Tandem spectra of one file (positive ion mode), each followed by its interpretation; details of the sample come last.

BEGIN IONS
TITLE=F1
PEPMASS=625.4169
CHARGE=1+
74.097 999 C4H12N+
77.970 60
80.943 53
147.186 108
183.162 323
185.159 338
277.059 55
END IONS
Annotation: Ion formula probably C32H57N4O8+. This ion alone may not settle the call. (p = 0.52). RT 4.8 min.

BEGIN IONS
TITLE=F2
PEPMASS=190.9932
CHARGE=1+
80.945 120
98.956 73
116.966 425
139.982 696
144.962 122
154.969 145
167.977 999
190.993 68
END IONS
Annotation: Reads as inorganic or metal-containing ion. (p = 0.80). RT 4.8 min.

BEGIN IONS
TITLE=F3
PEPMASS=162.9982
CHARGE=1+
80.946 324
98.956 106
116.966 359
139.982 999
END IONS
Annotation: Reads as inorganic or metal-containing ion. (p = 0.80). RT 4.8 min.

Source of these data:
Instrument: Q Exactive HF
Sample metadata: run type: blank; method: LC-MS/MS positive mode, Q Exactive HF
Dataset: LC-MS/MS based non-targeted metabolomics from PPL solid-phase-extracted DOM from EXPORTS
